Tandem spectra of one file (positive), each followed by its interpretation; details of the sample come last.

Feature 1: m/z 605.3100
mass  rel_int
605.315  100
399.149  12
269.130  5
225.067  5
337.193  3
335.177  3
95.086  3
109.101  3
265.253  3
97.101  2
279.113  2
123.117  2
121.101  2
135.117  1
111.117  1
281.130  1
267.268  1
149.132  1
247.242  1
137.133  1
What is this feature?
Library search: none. Formula: undetermined. Small ions: 149.132 C11H17+, 137.133 C10H17+, 135.117 C10H15+, 123.117 C9H15+, 121.101 C9H13+, 111.117 C8H15+, 109.101 C8H13+, 97.101 C7H13+, 95.086 C7H11+. Retention time: 33.2 min.

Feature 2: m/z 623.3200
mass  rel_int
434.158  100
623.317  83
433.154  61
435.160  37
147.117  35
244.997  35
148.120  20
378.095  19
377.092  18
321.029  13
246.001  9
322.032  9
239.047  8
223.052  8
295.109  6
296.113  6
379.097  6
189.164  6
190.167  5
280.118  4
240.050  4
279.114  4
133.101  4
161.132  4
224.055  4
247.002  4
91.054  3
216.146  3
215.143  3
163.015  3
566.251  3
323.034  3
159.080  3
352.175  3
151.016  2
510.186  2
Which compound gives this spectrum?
Tentative composition C33H51O7P2+. The selected precursor is its M+2 isotope peak. Retention time: 33.4 min.

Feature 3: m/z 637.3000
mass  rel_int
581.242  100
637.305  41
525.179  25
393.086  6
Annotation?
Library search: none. Tentative formulas, best first: C27H50NaO15+ (100% of fragment height). Retention time: 33.8 min.

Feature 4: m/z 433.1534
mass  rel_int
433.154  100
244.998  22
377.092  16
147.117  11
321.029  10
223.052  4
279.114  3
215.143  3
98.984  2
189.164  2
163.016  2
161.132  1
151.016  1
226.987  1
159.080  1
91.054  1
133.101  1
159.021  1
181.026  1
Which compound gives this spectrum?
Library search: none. Tentative formulas, best first: C19H31O7P2+ (100% of fragment height); C24H27NaO4P+ (100% of fragment height). Losses from the precursor: C4H8 to 377.092. Small ions: 161.132 C12H17+, 147.117 C11H15+. Retention time: 33.9 min.

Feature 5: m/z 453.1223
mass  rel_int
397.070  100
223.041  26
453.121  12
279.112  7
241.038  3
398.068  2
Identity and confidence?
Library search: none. Formula: undetermined. Retention time: 34.0 min.

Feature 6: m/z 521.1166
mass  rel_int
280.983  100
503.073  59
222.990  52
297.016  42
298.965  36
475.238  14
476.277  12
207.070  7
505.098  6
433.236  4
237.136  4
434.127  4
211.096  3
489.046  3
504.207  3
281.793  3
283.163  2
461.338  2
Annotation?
Reads as siloxane background ion. This scan alone may not settle the call. Confidence 0.93. Retention time: 34.1 min.

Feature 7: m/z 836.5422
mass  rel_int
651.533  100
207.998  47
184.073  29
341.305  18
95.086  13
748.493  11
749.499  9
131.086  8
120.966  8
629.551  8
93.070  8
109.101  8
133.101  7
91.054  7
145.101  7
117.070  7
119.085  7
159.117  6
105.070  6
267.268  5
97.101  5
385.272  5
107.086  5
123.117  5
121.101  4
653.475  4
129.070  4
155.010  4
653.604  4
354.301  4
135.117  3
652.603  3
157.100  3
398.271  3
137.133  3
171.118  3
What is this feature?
Tentatively the lipid PS 40:6 (C46H78NO10P, [M+H]+). Confidence 0.69. Retention time: 34.2 min.
Peak assignments: 91.054 C7H7+ | 93.070 C7H9+ | 95.086 C7H11+ | 97.101 C7H13+ | 105.070 C8H9+ | 107.086 C8H11+ | 109.101 C8H13+ | 117.070 C9H9+ | 119.085 C9H11+ | 121.101 C9H13+ | 123.117 C9H15+ | 131.086 C10H11+ | 133.101 C10H13+ | 145.101 C11H13+ | 159.117 C12H15+ | 184.073 C5H15NO4P+ | 267.268 C18H35O+ | 341.305 C21H41O3+ | 629.551 C41H73O4+ | 748.493 C42H71NO8P+

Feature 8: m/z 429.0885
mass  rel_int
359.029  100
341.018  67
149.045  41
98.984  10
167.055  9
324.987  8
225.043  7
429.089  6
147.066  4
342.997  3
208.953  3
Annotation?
Reads as siloxane background ion. Confidence 0.95. Retention time: 34.7 min.

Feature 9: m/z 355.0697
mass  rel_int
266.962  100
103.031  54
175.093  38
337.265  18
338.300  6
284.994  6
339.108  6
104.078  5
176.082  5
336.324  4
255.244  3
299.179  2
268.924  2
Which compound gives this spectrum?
Reads as siloxane background ion. This scan alone may not settle the call. Confidence 0.93. Retention time: 34.7 min.

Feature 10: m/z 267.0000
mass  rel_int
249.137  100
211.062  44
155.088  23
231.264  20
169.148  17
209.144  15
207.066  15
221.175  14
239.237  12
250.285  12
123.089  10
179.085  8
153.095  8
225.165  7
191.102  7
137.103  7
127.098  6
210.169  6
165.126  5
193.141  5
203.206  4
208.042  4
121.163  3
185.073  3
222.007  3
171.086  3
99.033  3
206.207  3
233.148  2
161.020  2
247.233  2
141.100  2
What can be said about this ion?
Reads as inorganic or metal-containing ion. This scan alone may not settle the call. Confidence 0.72. Retention time: 34.9 min.

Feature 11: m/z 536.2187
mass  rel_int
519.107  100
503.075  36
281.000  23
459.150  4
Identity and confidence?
Reads as siloxane background ion. This scan alone may not settle the call. Confidence 0.93. Retention time: 34.9 min.

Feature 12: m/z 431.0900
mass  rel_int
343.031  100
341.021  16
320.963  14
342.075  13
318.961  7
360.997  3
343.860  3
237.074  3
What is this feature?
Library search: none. Tentative formulas, best first: C20H19N2O7S+ (59% of fragment height). Retention time: 35.0 min.

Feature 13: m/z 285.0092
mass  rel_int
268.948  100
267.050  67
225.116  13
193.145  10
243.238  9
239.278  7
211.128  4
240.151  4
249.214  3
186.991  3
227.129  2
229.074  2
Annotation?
Reads as inorganic or metal-containing ion. This scan alone may not settle the call. Confidence 0.78. Retention time: 35.0 min.

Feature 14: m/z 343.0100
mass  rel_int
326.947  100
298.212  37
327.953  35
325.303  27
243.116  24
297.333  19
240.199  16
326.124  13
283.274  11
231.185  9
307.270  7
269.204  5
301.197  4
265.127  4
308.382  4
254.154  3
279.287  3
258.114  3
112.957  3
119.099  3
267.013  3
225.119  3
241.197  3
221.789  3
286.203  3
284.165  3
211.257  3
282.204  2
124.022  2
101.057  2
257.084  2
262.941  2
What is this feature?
Reads as inorganic or metal-containing ion. This scan alone may not settle the call. Confidence 0.78. Retention time: 35.2 min.

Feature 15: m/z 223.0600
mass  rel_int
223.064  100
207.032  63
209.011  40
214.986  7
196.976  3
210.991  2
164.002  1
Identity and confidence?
Reads as siloxane background ion. Confidence 0.95. Retention time: 35.2 min.

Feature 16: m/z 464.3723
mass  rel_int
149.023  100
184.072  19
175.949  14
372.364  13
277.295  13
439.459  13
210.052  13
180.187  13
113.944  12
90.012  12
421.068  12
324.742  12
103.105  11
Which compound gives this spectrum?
Tentative composition C28H50NO4+. Retention time: 35.2 min.

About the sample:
Species: Mus musculus
Mass spectrometer: LTQ Orbitrap Velos
Preparation in this study: MPLEx chloroform/methanol extraction of homogenized lung; lipid (organic) phase analyzed by LC-MS/MS on LTQ Orbitrap Velos, positive mode.
Time: 2 days
Material: lung
Method: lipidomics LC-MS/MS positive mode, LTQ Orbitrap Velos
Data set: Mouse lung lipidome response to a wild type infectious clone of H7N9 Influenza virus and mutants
